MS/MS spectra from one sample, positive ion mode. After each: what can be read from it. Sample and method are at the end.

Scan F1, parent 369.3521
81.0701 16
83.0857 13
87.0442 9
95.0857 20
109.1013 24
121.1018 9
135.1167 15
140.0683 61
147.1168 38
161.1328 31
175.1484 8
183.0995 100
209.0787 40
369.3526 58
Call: Ion formula probably C27H45+. RT = 1.0 min

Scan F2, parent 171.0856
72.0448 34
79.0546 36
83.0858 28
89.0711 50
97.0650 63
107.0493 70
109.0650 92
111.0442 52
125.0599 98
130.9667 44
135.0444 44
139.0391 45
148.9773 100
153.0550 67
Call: Small ions: 89.0711 C3H9N2O+, 83.0858 C6H11+, 79.0546 C6H7+, 72.0448 C3H6NO+. RT = 1.0 min

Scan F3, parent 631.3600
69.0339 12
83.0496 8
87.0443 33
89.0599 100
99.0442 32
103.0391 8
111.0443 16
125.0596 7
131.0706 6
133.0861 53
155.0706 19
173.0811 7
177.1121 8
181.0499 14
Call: Tentative formulas, best first: C32H56O10P+, score 0.12. Small ions: 103.0391 C4H7O3+, 89.0599 C4H9O2+, 87.0443 C4H7O2+, 83.0496 C5H7O+, 69.0339 C4H5O+. RT = 2.1 min

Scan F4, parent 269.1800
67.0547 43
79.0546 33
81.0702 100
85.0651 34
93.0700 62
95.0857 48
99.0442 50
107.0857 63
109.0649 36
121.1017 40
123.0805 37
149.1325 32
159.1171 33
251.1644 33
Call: Small ions: 121.1017 C9H13+, 107.0857 C8H11+, 95.0857 C7H11+, 93.0700 C7H9+, 81.0702 C6H9+, 79.0546 C6H7+, 67.0547 C5H7+. RT = 2.7 min

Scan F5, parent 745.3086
227.1185 2
253.1332 4 C16H17N2O+
269.1287 3
271.1081 3
279.1130 6 C17H15N2O2+
297.1231 100 C17H17N2O3+
298.1261 16
299.1391 8 C17H19N2O3+
339.1338 5 C19H19N2O4+
441.1667 3
459.1761 3
523.2339 3
583.2557 31 C33H35N4O6+
584.2589 11
Call: Ion formula probably C39H45N4O11+. RT = 3.0 min

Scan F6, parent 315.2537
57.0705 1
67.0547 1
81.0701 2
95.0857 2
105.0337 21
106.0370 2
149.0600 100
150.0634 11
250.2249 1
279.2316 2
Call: The ion is C18H35O4+. This scan alone may not settle the call. RT = 3.8 min

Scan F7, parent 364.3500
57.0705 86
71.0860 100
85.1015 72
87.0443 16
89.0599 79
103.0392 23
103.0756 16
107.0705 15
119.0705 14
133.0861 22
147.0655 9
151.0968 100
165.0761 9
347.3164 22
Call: Small ions: 119.0705 C5H11O3+, 107.0705 C4H11O3+, 103.0392 C4H7O3+, 89.0599 C4H9O2+, 87.0443 C4H7O2+, 85.1015 C6H13+, 71.0860 C5H11+, 57.0705 C4H9+. RT = 4.8 min

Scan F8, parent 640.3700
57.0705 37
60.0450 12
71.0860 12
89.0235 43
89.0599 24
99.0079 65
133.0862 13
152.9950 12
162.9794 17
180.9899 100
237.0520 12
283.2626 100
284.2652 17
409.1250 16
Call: Small ions: 99.0079 C4H3O3+, 89.0599 C4H9O2+, 89.0235 C3H5O3+, 71.0860 C5H11+, 60.0450 C2H6NO+, 57.0705 C4H9+. RT = 5.2 min

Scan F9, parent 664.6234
57.0341 12 C3H5O+
59.0497 46 C3H7O+
81.0702 6 C6H9+
82.0654 5 C5H8N+
87.0443 10 C4H7O2+
89.0599 6
95.0858 7 C7H11+
115.0755 7 C6H11O2+
117.0912 11 C6H13O2+
252.2688 19 C17H34N+
264.2686 100 C18H34N+
265.2722 17
282.2788 10 C18H36NO+
628.6020 4 C42H78NO2+
Call: C42H82NO4+; most likely C42H81NO4 as [M+H]+. No structure assigned. RT = 5.2 min

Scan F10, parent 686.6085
57.0341 28 C3H5O+
57.0704 29 C4H9+
59.0497 88 C3H7O+
60.0450 34 C2H6NO+
71.0860 38 C5H11+
73.0288 24 C3H5O2+
81.0701 22 C6H9+
85.1014 25 C6H13+
87.0443 56 C4H7O2+
89.0599 60
117.0910 24 C6H13O2+
133.0860 24
197.0084 18
686.6072 100 precursor
Call: Likely the lipid Cer 42:2;O3 (C42H81NO4, [M+Na]+). Another ion of the same compound would help confirm this. RT = 5.5 min

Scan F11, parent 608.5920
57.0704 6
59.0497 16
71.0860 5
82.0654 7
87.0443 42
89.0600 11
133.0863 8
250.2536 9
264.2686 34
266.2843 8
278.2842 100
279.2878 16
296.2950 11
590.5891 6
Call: Small ions: 89.0600 C4H9O2+, 87.0443 C4H7O2+, 82.0654 C5H8N+, 71.0860 C5H11+, 59.0497 C3H7O+, 57.0704 C4H9+. RT = 5.5 min

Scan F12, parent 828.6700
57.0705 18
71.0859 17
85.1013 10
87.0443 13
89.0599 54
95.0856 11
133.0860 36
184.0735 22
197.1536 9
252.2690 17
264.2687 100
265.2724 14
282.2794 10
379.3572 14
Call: Small ions: 95.0856 C7H11+, 89.0599 C4H9O2+, 87.0443 C4H7O2+, 85.1013 C6H13+, 71.0859 C5H11+, 57.0705 C4H9+. RT = 5.5 min

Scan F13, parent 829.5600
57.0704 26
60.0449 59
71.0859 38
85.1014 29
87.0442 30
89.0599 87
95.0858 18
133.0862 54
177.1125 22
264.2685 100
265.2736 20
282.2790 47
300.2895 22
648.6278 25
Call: Small ions: 95.0858 C7H11+, 89.0599 C4H9O2+, 87.0442 C4H7O2+, 85.1014 C6H13+, 71.0859 C5H11+, 60.0449 C2H6NO+, 57.0704 C4H9+. RT = 5.7 min

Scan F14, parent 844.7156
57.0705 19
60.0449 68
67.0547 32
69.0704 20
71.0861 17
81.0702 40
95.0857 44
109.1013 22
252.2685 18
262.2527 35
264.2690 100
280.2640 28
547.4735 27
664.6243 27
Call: Small ions: 109.1013 C8H13+, 95.0857 C7H11+, 81.0702 C6H9+, 71.0861 C5H11+, 69.0704 C5H9+, 67.0547 C5H7+, 60.0449 C2H6NO+, 57.0705 C4H9+. RT = 6.0 min

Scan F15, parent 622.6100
60.0449 31 C2H6NO+
69.0702 19 C5H9+
81.0702 26 C6H9+
83.0858 17 C6H11+
95.0857 29 C7H11+
109.1013 20 C8H13+
262.2531 37 C18H32N+
266.2845 100 C18H36N+
267.2880 16
282.2780 24 C18H36NO+
284.2946 37 C18H38NO+
340.3558 21 C22H46NO+
604.6038 77 C40H78NO2+
605.6069 40
Call: Likely the lipid Cer 40:1;O2 (C40H79NO3, [M+H]+). RT = 6.0 min

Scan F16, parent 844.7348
57.0705 59 C4H9+
60.0449 82
67.0548 45 C5H7+
69.0703 44 C5H9+
81.0703 94 C6H9+
83.0859 33 C6H11+
85.1016 36 C6H13+
95.0855 100 C7H11+
97.1015 34 C7H13+
109.1014 48 C8H13+
262.2530 50 C18H32N+
264.2690 93 C18H34N+
278.2847 39 C19H36N+
547.4716 48 C35H63O4+
Call: Ion formula probably C53H98NO6+. RT = 6.1 min

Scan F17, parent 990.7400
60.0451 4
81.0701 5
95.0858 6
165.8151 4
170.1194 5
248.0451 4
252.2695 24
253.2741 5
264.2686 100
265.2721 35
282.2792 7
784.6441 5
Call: Small ions: 95.0858 C7H11+, 81.0701 C6H9+. RT = 6.1 min

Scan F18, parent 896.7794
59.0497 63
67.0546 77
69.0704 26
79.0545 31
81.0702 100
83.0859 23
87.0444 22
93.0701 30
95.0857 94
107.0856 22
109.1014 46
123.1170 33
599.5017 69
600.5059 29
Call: Small ions: 123.1170 C9H15+, 109.1014 C8H13+, 107.0856 C8H11+, 95.0857 C7H11+, 93.0701 C7H9+, 87.0444 C4H7O2+, 83.0859 C6H11+, 81.0702 C6H9+, 79.0545 C6H7+, 69.0704 C5H9+, 67.0546 C5H7+, 59.0497 C3H7O+. RT = 6.4 min

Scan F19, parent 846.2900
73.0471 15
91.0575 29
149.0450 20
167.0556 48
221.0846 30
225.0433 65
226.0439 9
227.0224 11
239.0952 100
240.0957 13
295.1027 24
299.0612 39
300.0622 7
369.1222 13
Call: Likely siloxane background ion. RT = 6.8 min

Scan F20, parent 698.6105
81.0702 25 C6H9+
83.0858 14 C6H11+
95.0856 27 C7H11+
109.1013 21 C8H13+
121.1015 13 C9H13+
133.1017 8 C10H13+
135.1167 31 C10H15+
147.1171 35 C11H15+
149.1329 19 C11H17+
161.1327 28 C12H17+
175.1483 13 C13H19+
203.1800 8 C15H23+
369.3519 100 C27H45+
370.3558 20
Call: C45H80NO4+; most likely C45H76O4 as [M+NH4]+. No structure assigned. RT = 6.8 min

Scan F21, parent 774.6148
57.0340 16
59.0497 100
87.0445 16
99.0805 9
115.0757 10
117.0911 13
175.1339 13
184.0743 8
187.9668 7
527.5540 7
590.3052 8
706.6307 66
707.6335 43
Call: Small ions: 87.0445 C4H7O2+, 59.0497 C3H7O+, 57.0340 C3H5O+. RT = 6.8 min

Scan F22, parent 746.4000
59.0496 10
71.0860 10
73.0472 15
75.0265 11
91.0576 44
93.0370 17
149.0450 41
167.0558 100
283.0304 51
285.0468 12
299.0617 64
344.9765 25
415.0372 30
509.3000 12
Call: Small ions: 71.0860 C5H11+, 59.0496 C3H7O+. RT = 6.8 min

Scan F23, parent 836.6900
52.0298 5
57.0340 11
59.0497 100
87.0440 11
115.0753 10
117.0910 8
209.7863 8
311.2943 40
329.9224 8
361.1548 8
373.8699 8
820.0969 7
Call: Small ions: 87.0440 C4H7O2+, 59.0497 C3H7O+, 57.0340 C3H5O+. RT = 6.8 min

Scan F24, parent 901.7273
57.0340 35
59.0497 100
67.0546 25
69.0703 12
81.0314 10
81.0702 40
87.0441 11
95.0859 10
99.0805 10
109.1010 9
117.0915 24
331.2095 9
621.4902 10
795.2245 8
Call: Small ions: 117.0915 C6H13O2+, 109.1010 C8H13+, 95.0859 C7H11+, 87.0441 C4H7O2+, 81.0702 C6H9+, 69.0703 C5H9+, 67.0546 C5H7+, 59.0497 C3H7O+, 57.0340 C3H5O+. RT = 6.9 min

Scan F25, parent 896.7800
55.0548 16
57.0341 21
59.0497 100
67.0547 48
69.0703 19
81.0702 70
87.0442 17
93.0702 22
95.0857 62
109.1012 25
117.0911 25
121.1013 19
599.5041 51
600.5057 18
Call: Small ions: 121.1013 C9H13+, 109.1012 C8H13+, 95.0857 C7H11+, 93.0702 C7H9+, 87.0442 C4H7O2+, 81.0702 C6H9+, 69.0703 C5H9+, 67.0547 C5H7+, 59.0497 C3H7O+, 57.0341 C3H5O+, 55.0548 C4H7+. RT = 6.9 min

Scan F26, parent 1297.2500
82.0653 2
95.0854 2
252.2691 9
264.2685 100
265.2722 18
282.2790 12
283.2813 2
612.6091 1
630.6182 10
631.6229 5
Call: Ion formula probably C84H163N2O6+. The selected precursor is its M+1 isotope peak. RT = 6.9 min

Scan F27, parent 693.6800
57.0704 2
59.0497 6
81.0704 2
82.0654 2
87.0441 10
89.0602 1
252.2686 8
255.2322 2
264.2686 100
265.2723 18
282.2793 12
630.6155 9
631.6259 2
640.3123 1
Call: Small ions: 87.0441 C4H7O2+, 59.0497 C3H7O+. RT = 7.0 min

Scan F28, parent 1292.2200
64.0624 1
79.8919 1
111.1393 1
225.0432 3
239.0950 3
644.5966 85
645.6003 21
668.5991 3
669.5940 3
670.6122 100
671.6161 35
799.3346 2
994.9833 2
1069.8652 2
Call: Ion formula probably C84H159N2O6+. Another ion of the same compound would help confirm this. Some main peaks are unassigned, so the spectrum may be mixed. RT = 7.1 min

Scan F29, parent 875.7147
57.0341 13 C3H5O+
57.0707 10 C4H9+
59.0498 100 C3H7O+
81.0702 16 C6H9+
95.0858 9 C7H11+
117.0912 11 C6H13O2+
125.9888 9
148.9455 8
157.9845 8
410.1497 11
842.7225 9
Call: Ion formula probably C55H96NaO6+. RT = 7.6 min

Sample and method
Sample origin: Homo sapiens
Instrument: Q Exactive
Time: day 4
Extract: ethanol-water (9:1)
Method: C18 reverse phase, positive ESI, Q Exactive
Material: feces
Keywords: SEED, untargeted metabolomics, fecal
